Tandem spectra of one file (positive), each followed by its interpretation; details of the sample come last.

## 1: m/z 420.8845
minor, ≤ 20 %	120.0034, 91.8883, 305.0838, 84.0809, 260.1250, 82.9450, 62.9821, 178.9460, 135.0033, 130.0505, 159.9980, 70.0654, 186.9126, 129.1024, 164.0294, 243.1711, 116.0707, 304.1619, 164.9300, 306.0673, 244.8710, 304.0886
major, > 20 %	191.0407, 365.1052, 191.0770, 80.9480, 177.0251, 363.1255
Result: Likely inorganic or metal-containing ion. This scan alone may not settle the call. (p = 0.78). Retention 0.2 min.

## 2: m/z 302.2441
minor, ≤ 20 %	257.1132, 244.1740, 105.0370, 126.0552 [C6H8NO2+], 147.1130 [C6H15N2O2+], 239.1390, 130.0865 [C6H12NO2+], 302.2436 [C15H32N3O3+ precursor], 70.0655 [C4H8N+], 194.0816, 177.0248, 184.0970
major, > 20 %	243.1703 [C12H23N2O3+ loss of C3H9N], 84.0809 [C5H10N+]
Result: Ion formula probably C15H32N3O3+. (p = 0.77). Retention 0.2 min.

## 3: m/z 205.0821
minor, ≤ 20 %	74.0239 [C2H4NO2+], 84.0809 [C5H10N+], 85.0285 [C4H5O2+], 205.0821 [C7H13N2O5+ precursor], 72.0811 [C4H10N+], 130.0502 [C5H8NO3+ loss of C2H5NO2], 84.0445 [C4H6NO+], 142.0501 [C6H8NO3+ loss of CH5NO2], 88.0393 [C3H6NO2+], 60.0448 [C2H6NO+], 102.0551 [C4H8NO2+], 90.9767, 135.0920, 60.0812 [C3H10N+], 141.0662 [C6H9N2O2+ loss of CH2O2 + H2O], 113.0711 [C5H9N2O+ loss of C2H4O4]
major, > 20 %	80.9480, 90.0550 [C3H8NO2+], 159.0765 [C6H11N2O3+ loss of CH2O2], 70.0291 [C3H4NO+]
Result: Likely formula C7H12N2O5 ([M+H]+, ion C7H13N2O5+). (p = 0.99). Retention 0.3 min.
Chance of each structure for C7H12N2O5 [M+H]+: aspartylalanine, CC(NC(=O)C(N)CC(=O)O)C(=O)O 0.17; beta-aspartyl-alanine, CC(NC(=O)CC(N)C(=O)O)C(=O)O 0.14; not listed 0.69

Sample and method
Organism or sample type: Mus musculus
Acquired on: Q Exactive
Sample metadata: treatment: mono-colonized with Enterococcus faecalis; material: feces
Study: Mono-Colonized GF Reporter Mice
